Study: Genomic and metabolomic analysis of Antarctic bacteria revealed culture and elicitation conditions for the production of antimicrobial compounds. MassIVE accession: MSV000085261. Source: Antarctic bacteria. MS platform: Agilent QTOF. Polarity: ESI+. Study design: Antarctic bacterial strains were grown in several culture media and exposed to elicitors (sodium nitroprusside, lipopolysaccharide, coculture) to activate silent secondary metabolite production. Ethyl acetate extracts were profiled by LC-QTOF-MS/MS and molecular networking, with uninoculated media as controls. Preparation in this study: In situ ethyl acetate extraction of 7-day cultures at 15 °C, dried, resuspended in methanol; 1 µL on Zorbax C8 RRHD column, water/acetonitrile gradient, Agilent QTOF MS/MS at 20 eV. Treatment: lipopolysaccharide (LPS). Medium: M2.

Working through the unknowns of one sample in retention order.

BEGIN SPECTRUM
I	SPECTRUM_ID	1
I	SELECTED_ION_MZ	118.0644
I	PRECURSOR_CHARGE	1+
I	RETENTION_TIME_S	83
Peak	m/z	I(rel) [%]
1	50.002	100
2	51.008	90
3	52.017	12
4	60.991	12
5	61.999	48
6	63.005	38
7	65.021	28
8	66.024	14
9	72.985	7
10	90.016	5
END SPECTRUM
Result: Ion formula C8H8N+; adduct and structure open. A better scan would help confirm this. Much of the strong signal is not assigned to this ion.

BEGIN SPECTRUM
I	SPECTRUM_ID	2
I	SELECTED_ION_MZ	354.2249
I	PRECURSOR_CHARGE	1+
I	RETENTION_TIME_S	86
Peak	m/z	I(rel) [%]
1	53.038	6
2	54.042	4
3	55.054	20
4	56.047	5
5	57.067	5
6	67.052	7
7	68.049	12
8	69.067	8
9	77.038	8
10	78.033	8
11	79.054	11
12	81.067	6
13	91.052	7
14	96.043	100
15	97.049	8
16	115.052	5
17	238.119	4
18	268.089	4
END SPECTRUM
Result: Tentative formulas, best first: C19H32NO5+, score 0.30. By mass alone: 55.054 C4H7+.

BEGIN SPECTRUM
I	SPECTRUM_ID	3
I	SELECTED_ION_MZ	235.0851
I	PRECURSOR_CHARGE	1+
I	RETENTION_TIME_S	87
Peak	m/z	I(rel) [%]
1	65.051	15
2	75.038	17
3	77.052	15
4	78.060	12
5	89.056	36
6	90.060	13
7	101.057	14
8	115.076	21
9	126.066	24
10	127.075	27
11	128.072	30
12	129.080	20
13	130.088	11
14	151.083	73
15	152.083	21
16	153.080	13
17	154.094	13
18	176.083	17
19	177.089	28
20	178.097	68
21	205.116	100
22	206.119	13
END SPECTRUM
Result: Best ion formula, uncertain: C13H12N2NaO+. A better scan would help confirm this. Much of the strong signal is not assigned to this ion.

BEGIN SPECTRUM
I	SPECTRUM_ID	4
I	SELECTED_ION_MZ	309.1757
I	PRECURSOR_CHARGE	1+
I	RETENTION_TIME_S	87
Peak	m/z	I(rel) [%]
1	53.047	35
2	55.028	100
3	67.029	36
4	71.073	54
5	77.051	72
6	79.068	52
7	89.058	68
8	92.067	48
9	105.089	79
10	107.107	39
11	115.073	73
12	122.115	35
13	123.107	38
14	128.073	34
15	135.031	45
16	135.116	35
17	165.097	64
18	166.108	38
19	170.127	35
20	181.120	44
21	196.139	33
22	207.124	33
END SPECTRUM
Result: By mass alone: 105.089 C5H13O2+, 89.058 C4H9O2+, 67.029 C3H3N2+, 55.028 C2H3N2+. Often a marker: 89.058 (polyethylene glycol unit); isomers are possible.

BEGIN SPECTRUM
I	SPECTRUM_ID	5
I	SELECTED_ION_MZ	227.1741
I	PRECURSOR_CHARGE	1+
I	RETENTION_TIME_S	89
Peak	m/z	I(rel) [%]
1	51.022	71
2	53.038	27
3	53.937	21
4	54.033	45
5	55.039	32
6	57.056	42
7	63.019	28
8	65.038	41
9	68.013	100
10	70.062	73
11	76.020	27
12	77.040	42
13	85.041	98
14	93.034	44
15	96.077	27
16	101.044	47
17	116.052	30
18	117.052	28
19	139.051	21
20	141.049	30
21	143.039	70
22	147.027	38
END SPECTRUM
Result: Best ion formula, uncertain: C12H23N2O2+. A better scan would help confirm this. Much of the strong signal is not assigned to this ion.

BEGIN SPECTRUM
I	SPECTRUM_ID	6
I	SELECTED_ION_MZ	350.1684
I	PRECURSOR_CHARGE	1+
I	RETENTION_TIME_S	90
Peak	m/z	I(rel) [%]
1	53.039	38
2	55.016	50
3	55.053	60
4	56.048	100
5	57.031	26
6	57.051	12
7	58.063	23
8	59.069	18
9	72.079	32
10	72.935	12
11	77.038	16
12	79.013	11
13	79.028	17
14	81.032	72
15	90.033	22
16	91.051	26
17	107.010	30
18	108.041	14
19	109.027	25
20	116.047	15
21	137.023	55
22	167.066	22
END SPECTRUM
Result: Tentative formulas, best first: C17H24N3O5+, score 0.10. By mass alone: 72.079 C4H10N+, 56.048 C3H6N+, 55.053 C4H7+, 53.039 C4H5+.

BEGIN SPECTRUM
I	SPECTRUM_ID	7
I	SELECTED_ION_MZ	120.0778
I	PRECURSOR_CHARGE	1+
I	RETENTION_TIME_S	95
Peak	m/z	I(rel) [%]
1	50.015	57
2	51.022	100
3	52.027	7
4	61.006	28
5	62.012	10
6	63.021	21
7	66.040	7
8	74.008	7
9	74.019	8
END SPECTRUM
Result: Best ion formula, uncertain: C6H11NNa+.
Candidates for C6H11N [M+Na]+, with the chance of each: Diallylamine, C=CCNCC=C (0.27); not listed (0.73)

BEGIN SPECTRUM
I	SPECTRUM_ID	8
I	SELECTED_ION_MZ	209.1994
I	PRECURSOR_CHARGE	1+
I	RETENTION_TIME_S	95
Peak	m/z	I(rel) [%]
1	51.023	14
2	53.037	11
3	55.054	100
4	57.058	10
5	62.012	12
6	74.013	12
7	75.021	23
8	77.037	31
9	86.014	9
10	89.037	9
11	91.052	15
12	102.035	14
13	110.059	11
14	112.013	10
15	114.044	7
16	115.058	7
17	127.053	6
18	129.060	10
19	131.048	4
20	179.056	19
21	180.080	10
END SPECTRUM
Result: Ion formula C13H25N2+; adduct and structure open. A better scan would help confirm this.
Assigned peaks: 51.023: C4H3+; 53.037: C4H5+; 55.054: C4H7+; 77.037: C6H5+; 89.037: C7H5+
